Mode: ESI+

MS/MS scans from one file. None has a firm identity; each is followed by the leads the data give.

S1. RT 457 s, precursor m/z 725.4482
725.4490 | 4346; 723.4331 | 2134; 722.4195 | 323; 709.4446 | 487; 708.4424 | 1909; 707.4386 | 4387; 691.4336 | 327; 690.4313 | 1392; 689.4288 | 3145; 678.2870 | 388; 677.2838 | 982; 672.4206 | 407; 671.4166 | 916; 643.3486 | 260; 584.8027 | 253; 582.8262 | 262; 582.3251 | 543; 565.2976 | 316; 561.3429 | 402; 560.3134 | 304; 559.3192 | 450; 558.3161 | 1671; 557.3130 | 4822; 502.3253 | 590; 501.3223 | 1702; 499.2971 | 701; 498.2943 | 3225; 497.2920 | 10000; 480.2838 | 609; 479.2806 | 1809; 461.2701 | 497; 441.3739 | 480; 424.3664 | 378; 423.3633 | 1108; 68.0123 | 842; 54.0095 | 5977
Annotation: Candidate ion formulas, none certain: C38H62N4NaO8+ 0.10. Precursor loses H2O to 707.4386, 2 H2O to 689.4288.

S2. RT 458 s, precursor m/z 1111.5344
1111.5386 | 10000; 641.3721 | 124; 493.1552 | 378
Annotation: Ion C53H84NaO23+, likely [M+Na]+ of C53H84O23; structure open. Another ion of the same compound would help confirm this.

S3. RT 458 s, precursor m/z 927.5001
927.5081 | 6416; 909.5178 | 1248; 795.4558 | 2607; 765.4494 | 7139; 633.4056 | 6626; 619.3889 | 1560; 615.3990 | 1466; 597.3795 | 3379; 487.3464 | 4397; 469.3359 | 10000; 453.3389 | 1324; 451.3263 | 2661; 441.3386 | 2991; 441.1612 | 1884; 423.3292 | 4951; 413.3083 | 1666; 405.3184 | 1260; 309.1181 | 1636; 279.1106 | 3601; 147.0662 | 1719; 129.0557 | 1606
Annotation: Precursor loses C5H8O4 to 795.4558, C6H10O5 to 765.4494. Fragments with one fitting formula: 129.0557 C6H9O3+.

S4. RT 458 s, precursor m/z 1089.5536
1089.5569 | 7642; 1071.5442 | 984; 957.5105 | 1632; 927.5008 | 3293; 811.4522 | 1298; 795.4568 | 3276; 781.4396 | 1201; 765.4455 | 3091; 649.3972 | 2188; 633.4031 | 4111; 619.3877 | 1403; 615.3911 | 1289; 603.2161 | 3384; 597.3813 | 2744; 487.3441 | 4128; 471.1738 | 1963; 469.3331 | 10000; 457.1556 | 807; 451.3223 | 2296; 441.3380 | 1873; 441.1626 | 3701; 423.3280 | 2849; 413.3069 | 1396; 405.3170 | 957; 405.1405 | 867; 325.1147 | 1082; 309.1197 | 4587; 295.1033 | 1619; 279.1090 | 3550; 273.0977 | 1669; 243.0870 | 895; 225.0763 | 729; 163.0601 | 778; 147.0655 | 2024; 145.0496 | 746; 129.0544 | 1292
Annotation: Precursor loses C5H8O4 to 957.5105, C6H10O5 to 927.5008, C12H20O10 to 765.4455.

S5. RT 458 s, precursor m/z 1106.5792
1106.5815 | 10000 precursor; 1089.5576 | 139; 927.5017 | 89 C40H79O23+; 795.4534 | 110 C42H67O14+; 765.4446 | 92 C41H65O13+; 636.4146 | 105 C35H58NO9+; 633.4039 | 246; 619.3920 | 84 C28H59O14+; 615.3903 | 90 C36H55O8+; 603.2156 | 180; 597.3825 | 248; 487.3467 | 346 C33H45NO2+•; 471.1794 | 116 C29H27O6+; 469.3327 | 687 C30H45O4+; 457.1540 | 81 C17H29O14+; 451.3217 | 219 C30H43O3+; 442.3407 | 78; 441.3390 | 303 C29H45O3+; 441.1631 | 312; 423.3275 | 316 C29H43O2+; 413.3058 | 137 C27H41O3+; 405.3192 | 89; 405.1404 | 67 C17H25O11+; 325.1152 | 106 C12H21O10+; 309.1204 | 446 C15H19NO6+•; 295.1031 | 176 C11H19O9+; 279.1096 | 288 C14H17NO5+•; 273.0974 | 163 C12H17O7+; 259.0845 | 73 C14H13NO4+•; 255.0860 | 76 C12H15O6+; 243.0854 | 75; 163.0620 | 89; 147.0654 | 280 C6H11O4+; 145.0501 | 74 C6H9O4+; 129.0546 | 210 C6H9O3+; 85.0282 | 81 C4H5O2+
Annotation: Ion formula probably C53H88NO23+.

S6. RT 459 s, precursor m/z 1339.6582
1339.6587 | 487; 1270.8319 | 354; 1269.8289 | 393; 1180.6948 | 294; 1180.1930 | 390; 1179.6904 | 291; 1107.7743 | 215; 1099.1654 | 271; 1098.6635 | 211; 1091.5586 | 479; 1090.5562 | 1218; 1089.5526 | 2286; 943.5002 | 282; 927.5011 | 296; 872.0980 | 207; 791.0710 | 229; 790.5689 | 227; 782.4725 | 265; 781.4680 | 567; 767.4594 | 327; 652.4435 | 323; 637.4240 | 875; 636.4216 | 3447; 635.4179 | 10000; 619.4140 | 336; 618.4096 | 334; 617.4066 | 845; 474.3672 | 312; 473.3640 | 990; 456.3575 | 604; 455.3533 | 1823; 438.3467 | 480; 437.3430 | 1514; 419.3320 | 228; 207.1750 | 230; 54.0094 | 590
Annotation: Ion formula probably C63H103O30+. Some main peaks are unassigned, so the spectrum may be mixed.

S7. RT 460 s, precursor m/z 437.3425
437.3448 | 10000 precursor; 419.3342 | 1812; 407.3335 | 378 C29H43O+; 389.3246 | 451; 215.1806 | 368 C16H23+; 203.1812 | 469; 201.1650 | 1031 C15H21+; 189.1638 | 1041 C14H21+; 187.1491 | 439 C14H19+; 173.1336 | 381 C13H17+; 159.1173 | 972 C12H15+; 157.1016 | 324 C12H13+; 147.1172 | 455 C11H15+; 145.1012 | 928 C11H13+; 133.1018 | 667 C10H13+; 131.0861 | 365 C10H11+; 121.1008 | 330 C9H13+; 119.0857 | 1067 C9H11+; 105.0701 | 371 C8H9+
Annotation: Composition C30H45O2+; not identified further.

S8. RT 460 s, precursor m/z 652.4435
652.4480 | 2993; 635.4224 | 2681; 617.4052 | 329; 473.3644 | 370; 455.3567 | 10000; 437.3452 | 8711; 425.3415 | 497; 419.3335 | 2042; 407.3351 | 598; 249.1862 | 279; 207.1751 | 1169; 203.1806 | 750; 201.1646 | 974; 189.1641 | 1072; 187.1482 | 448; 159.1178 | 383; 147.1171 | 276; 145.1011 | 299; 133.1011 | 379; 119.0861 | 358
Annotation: Composition C36H62NO9+; not identified further.

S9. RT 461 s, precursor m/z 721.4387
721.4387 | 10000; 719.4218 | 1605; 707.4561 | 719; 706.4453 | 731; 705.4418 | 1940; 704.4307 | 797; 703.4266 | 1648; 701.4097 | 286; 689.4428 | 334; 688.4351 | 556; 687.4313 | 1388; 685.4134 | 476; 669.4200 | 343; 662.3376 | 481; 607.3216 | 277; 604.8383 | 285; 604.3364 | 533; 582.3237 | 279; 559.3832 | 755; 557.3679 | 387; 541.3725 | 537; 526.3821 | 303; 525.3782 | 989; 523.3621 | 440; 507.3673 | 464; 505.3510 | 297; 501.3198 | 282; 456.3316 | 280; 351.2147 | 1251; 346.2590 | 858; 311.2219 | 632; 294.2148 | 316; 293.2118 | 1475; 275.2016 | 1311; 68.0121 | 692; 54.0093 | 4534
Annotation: Candidate ion formulas, none certain: C37H61N4O10+ 0.08. Precursor loses H2O to 703.4266, C6H10O5 to 559.3832, C6H12O6 to 541.3725.

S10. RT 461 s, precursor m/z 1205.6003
1205.6111 | 10000 precursor; 1073.5643 | 5239; 911.4986 | 2805 C47H75O17+; 735.2534 | 8838 C28H47O22+; 603.3890 | 1974; 603.2158 | 9092; 573.2033 | 3333; 567.1934 | 2209; 471.3459 | 1898 C30H47O4+; 471.1736 | 2578; 453.3381 | 3958 C30H45O3+; 441.1615 | 7817 C17H29O13+; 405.1395 | 2465 C17H25O11+; 309.1188 | 5400 C12H21O9+; 295.1008 | 3806; 279.1084 | 6646 C11H19O8+; 273.0963 | 3645 C12H17O7+; 147.0646 | 1964 C6H11O4+
Annotation: Ion formula probably C58H93O26+.
Possible structures for C58H92O26 [M+H]+ (probability): Yemuoside YM(8), C=C1CCC2(C(=O)OC3OC(O)C(COC4OC(CO)C(O)C(O)C4O)C(O)C3O)CCC3(C)C(=CCC4C5(C)CCC(OC6OCC(O)C(O)C6OC6OC(C)C(O)C(OC7OC(CO)C(O)C(O)C7O)C6O)C(C)(C)C5CCC43C)C2C1 7% | C=C1CCC2(C(=O)OC3OC(COC4OC(CO)C(OC5OC(C)C(O)C(O)C5O)C(O)C4O)C(O)C(O)C3O)CCC3(C)C(=CCC4C5(C)CCC(OC6OCC(O)C(O)C6OC6OC(CO)C(O)C(O)C6O)C(C)(C)C5CCC43C)C2C1 5% | CC(=O)C(C)CCC1(C(=O)OC2OC(COC3OCC(O)C(O)C3O)C(O)C(O)C2OC2OC(C)C(O)C(O)C2O)C=C2C=CC3C4(C)CCC(OC5OCC(O)C(O)C5OC5C(O)C(O)OC(CO)C5O)C(C)(C)C4CCC3(C)C2(C)CC1 3% | not listed 85%

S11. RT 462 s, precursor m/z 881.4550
881.4555 | 10000 precursor; 863.4430 | 1340 C45H67O16+; 719.4021 | 1414 C39H59O12+; 701.3865 | 875; 683.3792 | 597 C39H55O10+; 615.3911 | 3879 C36H55O8+; 471.3482 | 701 C30H47O4+; 453.3378 | 3262 C30H45O3+; 435.3268 | 1516 C30H43O2+; 423.3246 | 495 C29H43O2+; 407.3304 | 2825 C29H43O+; 389.3194 | 525 C29H41+; 201.1643 | 641 C15H21+; 189.1637 | 491 C14H21+; 187.1485 | 539 C14H19+
Annotation: Ion formula probably C45H69O17+.

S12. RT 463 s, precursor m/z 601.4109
601.4066 | 4175 precursor; 455.3528 | 10000 C30H47O3+; 437.3433 | 9268 C30H45O2+; 419.3308 | 2637 C30H43O+
Annotation: Composition C36H57O7+; not identified further.
Possible structures for C36H58O8 [M+H-H2O]+ (probability): Prosapogenin D, CC1OC(OC2CCC3(C)C(CCC4(C)C3C=CC3=C5CC(C)(C)CCC5(CO)C(O)CC34C)C2(C)CO)C(O)C(O)C1O 30% | CC1OC(OC2CCC3(C)C4=CC=C5C6CC(C)(C)CCC6(CO)C(O)CC5(C)C4(C)CCC3C2(C)CO)C(O)C(O)C1O 10% | Prosaikogenin G, CC1OC(OC2CCC3(C)C(CCC4(C)C3C=CC35OCC6(CCC(C)(C)CC63)C(O)CC45C)C2(C)CO)C(O)C(O)C1O 4% | not listed 56%

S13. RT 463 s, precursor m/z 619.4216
619.4236 | 10000 precursor; 583.4040 | 2830; 473.3641 | 9160 C30H49O4+; 455.3524 | 4463 C30H47O3+; 437.3447 | 6123; 419.3313 | 1907; 207.1753 | 3333 C14H23O+; 189.1634 | 1476 C14H21+
Annotation: Ion C36H59O8+, likely [M+H]+ of C36H58O8; structure open.
Possible structures (probability): Prosapogenin D, CC1OC(OC2CCC3(C)C(CCC4(C)C3C=CC3=C5CC(C)(C)CCC5(CO)C(O)CC34C)C2(C)CO)C(O)C(O)C1O as [M+H]+ 32% | CC1OC(OC2CCC3(C)C4=CC=C5C6CC(C)(C)CCC6(CO)C(O)CC5(C)C4(C)CCC3C2(C)CO)C(O)C(O)C1O as [M+H]+ 7% | Prosaikogenin G, CC1OC(OC2CCC3(C)C(CCC4(C)C3C=CC35OCC6(CCC(C)(C)CC63)C(O)CC45C)C2(C)CO)C(O)C(O)C1O as [M+H]+ 4% | CC1OC(OC2CCC3(C)C(CCC4(C)C3C(O)C=C3C5CC(C)(C)CCC5(CO)C(O)CC34C)C2(C)CO)C(O)C(O)C1O as [M+H-H2O]+ 4% | not listed 53%

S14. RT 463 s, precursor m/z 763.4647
763.4623 | 1818 precursor; 617.4068 | 1964 C36H57O8+; 601.4108 | 1577 C36H57O7+; 583.3981 | 582 C36H55O6+; 565.3935 | 671 C29H57O10+; 455.3553 | 5576; 437.3443 | 10000 C30H45O2+; 419.3329 | 4053 C30H43O+; 407.3314 | 635 C29H43O+; 309.1194 | 1471 C12H21O9+; 273.1006 | 571; 203.1808 | 568 C15H23+; 201.1648 | 870 C15H21+; 189.1635 | 870 C14H21+; 147.0658 | 961 C6H11O4+; 129.0535 | 709; 85.0284 | 615 C4H5O2+
Annotation: [M+H-H2O]+ of C42H68O13; a weak lead is Saikosaponin A, CC1OC(OC2CCC3(C)C(CCC4(C)C3C=CC35OCC6(CCC(C)(C)CC63)C(O)CC45C)C2(C)CO)C(O)C(OC2OC(CO)C(O)C(O)C2O)C1O or something close to it.
Possible structures for C42H68O13 [M+H-H2O]+ (probability): CC1OC(OC2C(OC3CCC4(C)C(CCC5(C)C4C=CC46OCC7(CCC(C)(C)CC74)C(O)CC56C)C3(C)CO)OC(CO)C(O)C2O)C(O)C(O)C1O 26% | CC1OC(OC2C(CO)OC(OC3CCC4(C)C(CCC5(C)C4C=CC46OCC7(CCC(C)(C)CC74)C(O)CC56C)C3(C)CO)C(O)C2O)C(O)C(O)C1O 9% | Saikosaponin A, CC1OC(OC2CCC3(C)C(CCC4(C)C3C=CC35OCC6(CCC(C)(C)CC63)C(O)CC45C)C2(C)CO)C(O)C(OC2OC(CO)C(O)C(O)C2O)C1O 3% | Saikosaponin A,(S), CC1OC(OC2C(O)C(CO)OC(OC3CCC4(C)C(CCC5(C)C4C=CC46OCC7(CCC(C)(C)CC74)C(O)CC56C)C3(C)CO)C2O)C(O)C(O)C1O 3% | not listed 59%

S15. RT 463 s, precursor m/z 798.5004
798.5002 | 344 precursor; 784.4834 | 215; 783.4816 | 987; 782.4799 | 3660; 781.9728 | 347; 781.4756 | 10000 C42H69O13+; 765.4717 | 303; 764.4683 | 647; 763.4648 | 1450 C42H67O12+; 700.9500 | 240; 700.4484 | 274; 636.4199 | 450; 635.4168 | 1138 C36H59O9+; 621.4278 | 200; 620.4254 | 840; 619.4222 | 2190 C36H59O8+; 617.4055 | 214; 602.4147 | 318; 601.4109 | 830 C36H57O7+; 474.3667 | 441; 473.3637 | 1368 C30H49O4+; 455.3528 | 447 C30H47O3+; 437.3423 | 572 C30H45O2+; 309.1185 | 230; 54.0093 | 401
Annotation: Ion formula probably C42H72NO13+. A better scan would help confirm this.
Possible structures for C42H68O13 [M+NH4]+ (probability): Saikosaponin A, CC1OC(OC2CCC3(C)C(CCC4(C)C3C=CC35OCC6(CCC(C)(C)CC63)C(O)CC45C)C2(C)CO)C(O)C(OC2OC(CO)C(O)C(O)C2O)C1O 40% | Saikosaponin b2, CC1OC(OC2CCC3(C)C(CCC4(C)C3C=CC3=C5CC(C)(C)CCC5(CO)C(O)CC34C)C2(C)CO)C(O)C(OC2OC(CO)C(O)C(O)C2O)C1O 14% | CC1OC(OC2C(OC3CCC4(C)C(CCC5(C)C4CC=C4C6CC(C)(C)CCC6(C(=O)O)CCC45C)C3(C)CO)OC(CO)C(O)C2O)C(O)C(O)C1O 4% | not listed 42%
